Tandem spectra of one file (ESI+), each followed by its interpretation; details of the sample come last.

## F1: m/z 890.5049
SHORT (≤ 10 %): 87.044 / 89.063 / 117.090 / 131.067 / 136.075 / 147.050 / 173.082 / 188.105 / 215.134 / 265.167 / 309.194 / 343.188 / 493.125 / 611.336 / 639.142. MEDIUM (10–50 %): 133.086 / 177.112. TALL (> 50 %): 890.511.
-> Small ions: 136.075 C8H10NO+, 133.086 C6H13O3+, 87.044 C4H7O2+. No formula scored well. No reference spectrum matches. Eluted at 228 s.

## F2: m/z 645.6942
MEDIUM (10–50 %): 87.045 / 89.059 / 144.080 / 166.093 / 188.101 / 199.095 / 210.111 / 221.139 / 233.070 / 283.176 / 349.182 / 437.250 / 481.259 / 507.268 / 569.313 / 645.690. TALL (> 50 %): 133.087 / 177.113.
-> Small ions: 144.080 C10H10N+, 89.059 C4H9O2+. No formula scored well. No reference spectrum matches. Eluted at 234 s.

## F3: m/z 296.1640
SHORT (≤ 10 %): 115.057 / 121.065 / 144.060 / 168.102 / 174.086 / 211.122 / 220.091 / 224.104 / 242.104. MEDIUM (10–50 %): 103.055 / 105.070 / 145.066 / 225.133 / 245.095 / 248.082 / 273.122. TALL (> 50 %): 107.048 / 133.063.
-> Small ions: 105.070 C8H9+. No formula scored well. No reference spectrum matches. Eluted at 248 s.

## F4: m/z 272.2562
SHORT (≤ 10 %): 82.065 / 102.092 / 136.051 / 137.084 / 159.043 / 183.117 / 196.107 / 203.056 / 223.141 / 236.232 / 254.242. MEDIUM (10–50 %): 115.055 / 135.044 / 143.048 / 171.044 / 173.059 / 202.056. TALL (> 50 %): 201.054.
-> Ion formula probably C16H34NO2+. This scan alone may not settle the call. Much of the strong signal is not assigned to this ion. Eluted at 309 s.

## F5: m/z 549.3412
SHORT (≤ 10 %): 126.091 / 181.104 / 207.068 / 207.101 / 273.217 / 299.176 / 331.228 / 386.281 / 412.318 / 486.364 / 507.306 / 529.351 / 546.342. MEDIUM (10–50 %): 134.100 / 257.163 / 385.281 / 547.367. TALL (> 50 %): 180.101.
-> Small ions: 126.091 C7H12NO+. No formula scored well. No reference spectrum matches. Eluted at 327 s.

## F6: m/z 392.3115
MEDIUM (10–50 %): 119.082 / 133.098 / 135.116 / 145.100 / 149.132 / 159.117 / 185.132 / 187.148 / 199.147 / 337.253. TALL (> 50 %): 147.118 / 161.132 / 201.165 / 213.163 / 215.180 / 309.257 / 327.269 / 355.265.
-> Small ions: 161.132 C12H17+, 149.132 C11H17+, 145.100 C11H13+, 135.116 C10H15+. No formula scored well. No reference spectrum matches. Eluted at 348 s.

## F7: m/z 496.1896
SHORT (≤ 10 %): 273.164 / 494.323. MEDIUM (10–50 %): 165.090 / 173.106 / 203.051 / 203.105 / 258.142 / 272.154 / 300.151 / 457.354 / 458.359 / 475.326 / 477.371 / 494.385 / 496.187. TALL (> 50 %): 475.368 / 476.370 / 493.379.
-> No formula scored well. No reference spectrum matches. Eluted at 348 s.

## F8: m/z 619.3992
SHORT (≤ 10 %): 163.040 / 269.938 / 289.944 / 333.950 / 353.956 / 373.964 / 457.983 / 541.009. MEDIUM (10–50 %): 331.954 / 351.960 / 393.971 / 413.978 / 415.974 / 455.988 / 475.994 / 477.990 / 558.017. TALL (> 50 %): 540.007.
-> Ion formula probably C30H60NaO11+. Much of the strong signal is not assigned to this ion. Eluted at 602 s.

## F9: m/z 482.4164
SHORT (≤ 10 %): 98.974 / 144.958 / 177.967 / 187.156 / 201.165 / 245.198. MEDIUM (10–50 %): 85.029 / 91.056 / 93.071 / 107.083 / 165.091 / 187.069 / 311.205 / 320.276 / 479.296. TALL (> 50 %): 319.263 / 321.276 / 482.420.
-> Small ions: 165.091 C10H13O2+, 85.029 C4H5O2+. No formula scored well. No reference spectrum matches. Eluted at 609 s.

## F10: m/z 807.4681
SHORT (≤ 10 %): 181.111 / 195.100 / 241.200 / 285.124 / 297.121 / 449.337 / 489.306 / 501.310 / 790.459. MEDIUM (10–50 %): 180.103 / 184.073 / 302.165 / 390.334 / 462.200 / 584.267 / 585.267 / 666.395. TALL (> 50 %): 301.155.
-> No formula scored well. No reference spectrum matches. Eluted at 776 s.

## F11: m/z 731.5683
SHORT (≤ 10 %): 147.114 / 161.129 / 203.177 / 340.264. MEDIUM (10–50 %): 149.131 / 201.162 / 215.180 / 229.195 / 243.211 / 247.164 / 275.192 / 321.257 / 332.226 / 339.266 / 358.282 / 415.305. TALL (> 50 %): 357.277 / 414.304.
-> Small ions: 149.131 C11H17+. No formula scored well. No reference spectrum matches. Eluted at 846 s.

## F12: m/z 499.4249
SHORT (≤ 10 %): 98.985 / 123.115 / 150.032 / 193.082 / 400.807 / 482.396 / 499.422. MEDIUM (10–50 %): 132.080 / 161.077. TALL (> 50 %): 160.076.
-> Ranked ion formulas (unconfirmed): C32H55N2O2+ (score 0.92, explains 49%). The first would be C32H54N2O2 as [M+H]+. Assuming C32H55N2O2+: main product ions: 482.396 C32H52NO2+, 160.076 C10H10NO+, 132.080 C9H10N+. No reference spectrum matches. Eluted at 856 s.

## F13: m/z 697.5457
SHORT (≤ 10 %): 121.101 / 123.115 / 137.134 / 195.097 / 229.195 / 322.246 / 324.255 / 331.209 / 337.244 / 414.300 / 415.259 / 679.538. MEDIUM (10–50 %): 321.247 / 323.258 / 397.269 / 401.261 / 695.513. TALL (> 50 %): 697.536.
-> Mass differences fit H2O to 679.538. Small ions: 121.101 C9H13+. No formula scored well. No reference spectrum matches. Eluted at 898 s.

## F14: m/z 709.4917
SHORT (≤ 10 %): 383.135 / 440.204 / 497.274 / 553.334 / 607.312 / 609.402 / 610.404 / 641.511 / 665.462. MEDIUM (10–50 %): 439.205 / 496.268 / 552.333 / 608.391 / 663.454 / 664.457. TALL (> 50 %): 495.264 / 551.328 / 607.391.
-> Ranked ion formulas (unconfirmed): C46H65N2O4+ (score 0.08, explains 60%). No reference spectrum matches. Eluted at 927 s.

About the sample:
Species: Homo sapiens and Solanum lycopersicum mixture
Instrument: maXis
Serum percent: 0
Material: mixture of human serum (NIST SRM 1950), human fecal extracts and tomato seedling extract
Extract: 70/30 methanol/water, SPE Oasis HLB
Title: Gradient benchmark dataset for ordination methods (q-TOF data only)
